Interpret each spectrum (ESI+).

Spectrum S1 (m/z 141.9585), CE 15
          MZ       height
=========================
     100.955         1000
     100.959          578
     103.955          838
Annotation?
Likely inorganic or metal-containing ion. Confidence 0.80. It comes off at 834 s.

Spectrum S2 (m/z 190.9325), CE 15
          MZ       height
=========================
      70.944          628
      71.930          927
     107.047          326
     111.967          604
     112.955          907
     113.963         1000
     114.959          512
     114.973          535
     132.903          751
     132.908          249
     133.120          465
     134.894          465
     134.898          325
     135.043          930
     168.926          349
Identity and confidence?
Likely inorganic or metal-containing ion. A better scan would help confirm this. Confidence 0.78. It comes off at 836 s.

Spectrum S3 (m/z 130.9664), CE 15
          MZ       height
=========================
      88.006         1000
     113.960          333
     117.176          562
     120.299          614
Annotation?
Likely inorganic or metal-containing ion. A better scan would help confirm this. Confidence 0.78. It comes off at 842 s.

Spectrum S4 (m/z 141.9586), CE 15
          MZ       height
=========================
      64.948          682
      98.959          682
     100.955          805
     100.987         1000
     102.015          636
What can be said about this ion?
Likely inorganic or metal-containing ion. A better scan would help confirm this. Confidence 0.78. It comes off at 843 s.

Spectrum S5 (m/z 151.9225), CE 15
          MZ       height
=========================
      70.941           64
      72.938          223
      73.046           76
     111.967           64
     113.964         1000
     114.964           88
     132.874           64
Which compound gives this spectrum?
Likely inorganic or metal-containing ion. A better scan would help confirm this. Confidence 0.78. It comes off at 846 s.

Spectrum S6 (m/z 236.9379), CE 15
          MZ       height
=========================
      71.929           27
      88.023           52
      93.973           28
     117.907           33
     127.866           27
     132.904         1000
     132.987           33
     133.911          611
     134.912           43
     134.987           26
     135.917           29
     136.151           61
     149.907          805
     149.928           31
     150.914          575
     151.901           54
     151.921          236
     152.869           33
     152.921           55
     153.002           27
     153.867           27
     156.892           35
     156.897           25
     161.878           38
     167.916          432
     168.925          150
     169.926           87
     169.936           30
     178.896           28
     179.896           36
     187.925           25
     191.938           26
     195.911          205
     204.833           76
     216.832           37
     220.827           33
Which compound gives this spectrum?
Likely inorganic or metal-containing ion. Confidence 0.80. It comes off at 851 s.

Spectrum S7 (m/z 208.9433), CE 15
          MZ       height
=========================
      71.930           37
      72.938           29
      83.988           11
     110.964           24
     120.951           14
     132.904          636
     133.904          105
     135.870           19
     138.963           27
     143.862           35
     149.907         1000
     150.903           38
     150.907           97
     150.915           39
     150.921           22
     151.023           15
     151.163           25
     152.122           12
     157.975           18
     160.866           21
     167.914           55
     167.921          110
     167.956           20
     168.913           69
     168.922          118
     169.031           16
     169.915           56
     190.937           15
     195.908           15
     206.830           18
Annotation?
Likely inorganic or metal-containing ion. Confidence 0.80. It comes off at 853 s.

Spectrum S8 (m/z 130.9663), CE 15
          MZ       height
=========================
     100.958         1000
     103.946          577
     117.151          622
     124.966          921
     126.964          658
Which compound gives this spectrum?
Likely inorganic or metal-containing ion. A better scan would help confirm this. Confidence 0.78. It comes off at 859 s.

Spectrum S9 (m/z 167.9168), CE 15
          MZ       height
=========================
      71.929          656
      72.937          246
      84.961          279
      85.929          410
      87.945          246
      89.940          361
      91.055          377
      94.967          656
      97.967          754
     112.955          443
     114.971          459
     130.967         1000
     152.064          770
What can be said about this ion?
Likely inorganic or metal-containing ion. A better scan would help confirm this. Confidence 0.78. It comes off at 859 s.

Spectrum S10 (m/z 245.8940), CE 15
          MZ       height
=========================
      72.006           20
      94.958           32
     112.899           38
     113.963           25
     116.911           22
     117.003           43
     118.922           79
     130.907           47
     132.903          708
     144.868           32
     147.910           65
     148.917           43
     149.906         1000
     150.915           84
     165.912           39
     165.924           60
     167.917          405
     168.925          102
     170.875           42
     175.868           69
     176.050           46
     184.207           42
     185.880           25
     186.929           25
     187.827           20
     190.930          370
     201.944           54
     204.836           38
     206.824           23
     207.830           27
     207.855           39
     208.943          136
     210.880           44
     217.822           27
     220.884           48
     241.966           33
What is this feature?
Likely inorganic or metal-containing ion. Confidence 0.80. It comes off at 863 s.

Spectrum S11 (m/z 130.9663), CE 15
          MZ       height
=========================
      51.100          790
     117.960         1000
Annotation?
Likely inorganic or metal-containing ion. A better scan would help confirm this. Confidence 0.78. It comes off at 866 s.

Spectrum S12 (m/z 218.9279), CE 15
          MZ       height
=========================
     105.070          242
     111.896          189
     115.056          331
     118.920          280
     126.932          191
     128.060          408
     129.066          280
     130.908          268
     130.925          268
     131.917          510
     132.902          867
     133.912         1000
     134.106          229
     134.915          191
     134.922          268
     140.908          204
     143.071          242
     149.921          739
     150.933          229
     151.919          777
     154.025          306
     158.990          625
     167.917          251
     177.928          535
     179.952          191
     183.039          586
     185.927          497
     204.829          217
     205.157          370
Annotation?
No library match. Formula: undetermined. It comes off at 874 s.

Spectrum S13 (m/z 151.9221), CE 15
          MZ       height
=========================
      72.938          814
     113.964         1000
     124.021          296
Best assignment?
Likely inorganic or metal-containing ion. A better scan would help confirm this. Confidence 0.78. It comes off at 879 s.

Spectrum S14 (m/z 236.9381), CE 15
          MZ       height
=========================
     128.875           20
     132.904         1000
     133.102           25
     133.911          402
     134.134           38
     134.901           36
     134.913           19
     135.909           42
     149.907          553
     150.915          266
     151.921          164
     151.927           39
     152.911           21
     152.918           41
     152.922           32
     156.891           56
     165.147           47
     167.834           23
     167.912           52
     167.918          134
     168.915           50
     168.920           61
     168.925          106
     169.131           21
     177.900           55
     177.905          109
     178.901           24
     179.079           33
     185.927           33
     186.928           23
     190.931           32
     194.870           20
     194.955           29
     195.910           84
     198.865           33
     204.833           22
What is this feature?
Likely inorganic or metal-containing ion. Confidence 0.80. It comes off at 883 s.

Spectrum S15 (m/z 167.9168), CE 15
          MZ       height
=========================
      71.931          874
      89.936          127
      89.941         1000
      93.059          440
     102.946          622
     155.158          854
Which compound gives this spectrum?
Likely inorganic or metal-containing ion. A better scan would help confirm this. Confidence 0.78. It comes off at 890 s.

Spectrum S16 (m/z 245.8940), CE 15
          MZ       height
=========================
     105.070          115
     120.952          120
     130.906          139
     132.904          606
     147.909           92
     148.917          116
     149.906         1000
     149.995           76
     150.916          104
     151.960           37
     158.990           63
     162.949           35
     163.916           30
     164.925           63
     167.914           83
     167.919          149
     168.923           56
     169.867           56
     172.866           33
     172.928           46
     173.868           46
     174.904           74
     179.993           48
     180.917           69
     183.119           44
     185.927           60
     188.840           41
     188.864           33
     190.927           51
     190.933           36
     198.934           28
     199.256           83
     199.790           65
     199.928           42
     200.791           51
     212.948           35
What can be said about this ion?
Likely inorganic or metal-containing ion. Confidence 0.80. It comes off at 894 s.

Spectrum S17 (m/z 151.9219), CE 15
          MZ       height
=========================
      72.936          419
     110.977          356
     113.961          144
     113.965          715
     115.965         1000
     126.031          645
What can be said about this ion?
Likely inorganic or metal-containing ion. A better scan would help confirm this. Confidence 0.78. It comes off at 894 s.

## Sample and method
Mass spectrometer: Waters SYNAPT G2-S
